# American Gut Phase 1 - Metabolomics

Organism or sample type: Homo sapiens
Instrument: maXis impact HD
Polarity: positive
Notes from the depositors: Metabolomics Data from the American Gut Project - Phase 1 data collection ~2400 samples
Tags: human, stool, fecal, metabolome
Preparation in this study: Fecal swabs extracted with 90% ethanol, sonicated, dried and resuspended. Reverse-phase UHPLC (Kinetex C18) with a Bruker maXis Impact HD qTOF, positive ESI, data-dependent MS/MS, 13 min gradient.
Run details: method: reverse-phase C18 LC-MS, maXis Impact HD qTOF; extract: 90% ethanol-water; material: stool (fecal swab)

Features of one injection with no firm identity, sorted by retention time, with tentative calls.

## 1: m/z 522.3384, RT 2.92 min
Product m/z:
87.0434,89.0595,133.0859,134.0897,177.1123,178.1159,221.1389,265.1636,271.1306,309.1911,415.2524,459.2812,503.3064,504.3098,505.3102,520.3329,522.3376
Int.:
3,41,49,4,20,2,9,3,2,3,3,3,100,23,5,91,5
Low-mass fragments fit 89.0595 C4H9O2+. Commonly read as 89.0595 (polyethylene glycol unit), though other structures fit. No formula scored well. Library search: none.

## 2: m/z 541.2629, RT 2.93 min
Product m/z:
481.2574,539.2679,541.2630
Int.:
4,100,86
Best ion formula, uncertain: C22H46KO12+. This ion alone may not settle the call.

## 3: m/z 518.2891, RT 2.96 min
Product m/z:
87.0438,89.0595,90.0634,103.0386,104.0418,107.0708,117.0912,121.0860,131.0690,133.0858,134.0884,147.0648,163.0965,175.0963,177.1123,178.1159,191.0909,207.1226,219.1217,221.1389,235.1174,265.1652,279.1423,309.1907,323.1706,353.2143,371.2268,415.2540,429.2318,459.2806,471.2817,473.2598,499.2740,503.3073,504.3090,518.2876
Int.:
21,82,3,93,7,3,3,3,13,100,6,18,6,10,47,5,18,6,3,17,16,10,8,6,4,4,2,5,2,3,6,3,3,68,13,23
Low-mass fragments fit 103.0386 C4H7O3+, 89.0595 C4H9O2+, 87.0438 C4H7O2+. Commonly read as 89.0595 (polyethylene glycol unit), though other structures fit. No formula scored well. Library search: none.

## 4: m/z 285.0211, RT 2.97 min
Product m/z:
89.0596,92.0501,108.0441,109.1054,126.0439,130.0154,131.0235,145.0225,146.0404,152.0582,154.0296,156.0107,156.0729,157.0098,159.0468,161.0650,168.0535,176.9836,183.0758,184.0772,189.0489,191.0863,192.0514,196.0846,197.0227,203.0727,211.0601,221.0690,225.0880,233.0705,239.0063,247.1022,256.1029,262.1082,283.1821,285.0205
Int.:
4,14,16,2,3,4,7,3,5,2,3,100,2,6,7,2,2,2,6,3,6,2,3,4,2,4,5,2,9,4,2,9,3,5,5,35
Tentatively Sulfachloropyridazine, Nc1ccc(S(=O)(=O)Nc2ccc(Cl)nn2)cc1 (C10H9ClN4O2S, [M+H]+). Likely class: Benzene and substituted derivatives. (p = 0.57).
Chance of each structure for C10H9ClN4O2S [M+H]+: Sulfachloropyridazine, Nc1ccc(S(=O)(=O)Nc2ccc(Cl)nn2)cc1 0.57; Sulfaclozine, Nc1ccc(S(=O)(=O)Nc2cncc(Cl)n2)cc1 0.37; sulfachlorpyrazine, Nc1ccc(S(=O)(=O)Nc2cnc(Cl)cn2)cc1 0.03; something else 0.03
Peaks: 285.0205: precursor; 189.0489: C10H9N2S+; 156.0107: C6H6NO2S+; 108.0441: C6H6NO+; 92.0501: C6H6N+

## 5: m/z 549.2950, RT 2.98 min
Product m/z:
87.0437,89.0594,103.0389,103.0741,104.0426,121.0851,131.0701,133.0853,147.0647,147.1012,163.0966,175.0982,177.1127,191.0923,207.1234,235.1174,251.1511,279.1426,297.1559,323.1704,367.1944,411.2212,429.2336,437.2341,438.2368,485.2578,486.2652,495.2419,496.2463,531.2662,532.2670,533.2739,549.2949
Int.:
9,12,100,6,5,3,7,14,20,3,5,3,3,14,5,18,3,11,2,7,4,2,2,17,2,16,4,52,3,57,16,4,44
Low-mass fragments fit 103.0389 C4H7O3+, 89.0594 C4H9O2+, 87.0437 C4H7O2+. No formula scored well. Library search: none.

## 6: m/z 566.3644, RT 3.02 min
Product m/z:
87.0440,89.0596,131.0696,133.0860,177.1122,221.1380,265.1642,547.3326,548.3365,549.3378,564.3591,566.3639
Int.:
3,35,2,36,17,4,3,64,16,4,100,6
Low-mass fragments fit 89.0596 C4H9O2+. Commonly read as 89.0596 (polyethylene glycol unit), though other structures fit. No formula scored well. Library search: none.

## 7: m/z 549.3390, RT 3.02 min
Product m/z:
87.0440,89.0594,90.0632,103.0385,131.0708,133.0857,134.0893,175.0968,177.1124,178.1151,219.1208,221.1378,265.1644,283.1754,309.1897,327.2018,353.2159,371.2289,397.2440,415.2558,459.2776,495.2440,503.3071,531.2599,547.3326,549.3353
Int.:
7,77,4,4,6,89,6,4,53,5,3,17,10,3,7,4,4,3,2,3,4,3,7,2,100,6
Low-mass fragments fit 131.0708 C6H11O3+, 89.0594 C4H9O2+, 87.0440 C4H7O2+. Commonly read as 89.0594 (polyethylene glycol unit), though other structures fit. No formula scored well. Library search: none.

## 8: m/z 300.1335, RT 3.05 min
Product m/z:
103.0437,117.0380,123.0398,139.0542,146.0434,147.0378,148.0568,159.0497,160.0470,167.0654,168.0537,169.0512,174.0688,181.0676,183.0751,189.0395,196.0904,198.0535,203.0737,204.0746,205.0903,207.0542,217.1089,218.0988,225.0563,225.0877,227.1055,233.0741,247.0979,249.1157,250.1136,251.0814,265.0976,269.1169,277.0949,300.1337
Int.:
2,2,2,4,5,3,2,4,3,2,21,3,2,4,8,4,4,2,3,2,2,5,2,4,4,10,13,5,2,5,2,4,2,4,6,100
Best ion formula, uncertain: C11H19ClN7O+. This scan alone may not settle the call.

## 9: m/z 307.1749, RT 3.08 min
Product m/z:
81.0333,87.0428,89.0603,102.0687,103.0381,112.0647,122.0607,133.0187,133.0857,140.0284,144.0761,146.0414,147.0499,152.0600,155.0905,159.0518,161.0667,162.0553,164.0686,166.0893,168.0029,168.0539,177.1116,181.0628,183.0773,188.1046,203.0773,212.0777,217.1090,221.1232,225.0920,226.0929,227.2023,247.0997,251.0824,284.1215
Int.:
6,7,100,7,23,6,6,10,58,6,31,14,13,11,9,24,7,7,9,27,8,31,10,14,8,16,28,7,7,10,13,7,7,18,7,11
Low-mass fragments fit 144.0761 C5H10N3O2+, 122.0607 C7H8NO+, 103.0381 C4H7O3+, 89.0603 C4H9O2+. Commonly read as 89.0603 (polyethylene glycol unit), though other structures fit. No formula scored well. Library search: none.

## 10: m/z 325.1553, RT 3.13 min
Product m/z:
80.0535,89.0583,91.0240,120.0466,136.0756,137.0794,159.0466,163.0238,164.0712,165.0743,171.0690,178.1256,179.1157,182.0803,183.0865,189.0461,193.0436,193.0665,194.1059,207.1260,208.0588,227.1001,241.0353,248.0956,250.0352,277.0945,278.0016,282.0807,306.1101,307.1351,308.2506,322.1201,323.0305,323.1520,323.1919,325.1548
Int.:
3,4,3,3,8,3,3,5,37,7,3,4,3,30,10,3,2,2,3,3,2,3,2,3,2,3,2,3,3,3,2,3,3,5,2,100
Best ion formula, uncertain: C19H21N2O3+. (p = 0.58).
Chance of each structure for C19H20N2O3 [M+H]+: CC(NC(=O)C1CC1c1ccccc1)c1cnc2c(c1)OCCO2 0.10; something else 0.90
Peaks: 325.1548: precursor; 182.0803: C9H12NO3+; 164.0712: C9H10NO2+; 136.0756: C8H10NO+

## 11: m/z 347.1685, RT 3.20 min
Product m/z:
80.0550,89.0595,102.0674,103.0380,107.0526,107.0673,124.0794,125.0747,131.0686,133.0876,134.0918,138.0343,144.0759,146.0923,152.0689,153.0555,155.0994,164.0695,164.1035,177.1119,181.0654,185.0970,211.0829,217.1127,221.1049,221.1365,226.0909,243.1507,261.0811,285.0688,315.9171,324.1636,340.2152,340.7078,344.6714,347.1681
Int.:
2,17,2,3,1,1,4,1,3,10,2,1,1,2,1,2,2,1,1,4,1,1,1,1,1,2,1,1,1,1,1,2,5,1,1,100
Low-mass fragments fit 144.0759 C5H10N3O2+, 103.0380 C4H7O3+, 89.0595 C4H9O2+. Commonly read as 89.0595 (polyethylene glycol unit), though other structures fit. No formula scored well. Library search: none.

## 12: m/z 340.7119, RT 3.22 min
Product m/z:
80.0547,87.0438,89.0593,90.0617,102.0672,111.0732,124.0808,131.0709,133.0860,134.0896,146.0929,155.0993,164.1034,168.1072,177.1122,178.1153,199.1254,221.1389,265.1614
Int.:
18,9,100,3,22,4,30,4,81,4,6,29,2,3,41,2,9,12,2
Low-mass fragments fit 89.0593 C4H9O2+, 87.0438 C4H7O2+. Commonly read as 89.0593 (polyethylene glycol unit), though other structures fit. No formula scored well. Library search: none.

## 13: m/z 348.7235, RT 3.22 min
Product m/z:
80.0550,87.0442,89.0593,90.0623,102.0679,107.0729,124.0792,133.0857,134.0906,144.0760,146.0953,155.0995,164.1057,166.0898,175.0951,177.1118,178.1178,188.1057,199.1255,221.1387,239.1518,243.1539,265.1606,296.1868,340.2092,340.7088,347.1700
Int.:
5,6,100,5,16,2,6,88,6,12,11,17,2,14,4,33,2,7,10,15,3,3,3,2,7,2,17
Low-mass fragments fit 146.0953 C10H12N+, 144.0760 C5H10N3O2+, 89.0593 C4H9O2+, 87.0442 C4H7O2+. Commonly read as 89.0593 (polyethylene glycol unit), though other structures fit. No formula scored well. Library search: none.

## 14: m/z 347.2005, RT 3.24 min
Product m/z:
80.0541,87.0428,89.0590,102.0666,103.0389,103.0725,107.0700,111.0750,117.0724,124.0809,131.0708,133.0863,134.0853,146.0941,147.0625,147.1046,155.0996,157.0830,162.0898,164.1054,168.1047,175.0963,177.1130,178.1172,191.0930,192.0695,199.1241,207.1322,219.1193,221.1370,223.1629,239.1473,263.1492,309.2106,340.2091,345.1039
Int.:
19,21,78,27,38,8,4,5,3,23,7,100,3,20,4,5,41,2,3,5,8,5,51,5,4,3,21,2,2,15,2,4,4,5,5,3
Probably not a sample metabolite as such: magnesium adduct ion, MgC18H31N2OS+. (p = 0.64)

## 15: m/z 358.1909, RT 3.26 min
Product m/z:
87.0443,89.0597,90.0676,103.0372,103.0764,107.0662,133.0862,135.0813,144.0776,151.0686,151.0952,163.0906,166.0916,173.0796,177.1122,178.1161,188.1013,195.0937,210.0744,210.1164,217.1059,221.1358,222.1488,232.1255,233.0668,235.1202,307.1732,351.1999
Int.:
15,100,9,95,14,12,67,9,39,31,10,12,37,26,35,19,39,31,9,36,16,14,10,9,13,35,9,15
Low-mass fragments fit 89.0597 C4H9O2+, 87.0443 C4H7O2+. Commonly read as 89.0597 (polyethylene glycol unit), though other structures fit. No formula scored well. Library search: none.

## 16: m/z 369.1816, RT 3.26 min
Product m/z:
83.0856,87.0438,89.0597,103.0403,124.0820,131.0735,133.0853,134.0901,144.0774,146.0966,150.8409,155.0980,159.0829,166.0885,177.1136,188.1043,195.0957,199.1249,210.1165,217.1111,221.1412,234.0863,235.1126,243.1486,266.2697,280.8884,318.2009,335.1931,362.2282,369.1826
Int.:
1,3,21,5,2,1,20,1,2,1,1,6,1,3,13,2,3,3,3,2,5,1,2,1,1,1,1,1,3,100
C21H25N2O4+; most likely C21H24N2O4 as [M+H]+. No structure assigned. This scan alone may not settle the call. (p = 0.71).
Peaks: 369.1826: precursor; 243.1486: C15H19N2O+; 235.1126: C17H15O+; 146.0966: C10H12N+; 87.0438: C4H7O2+; 83.0856: C6H11+
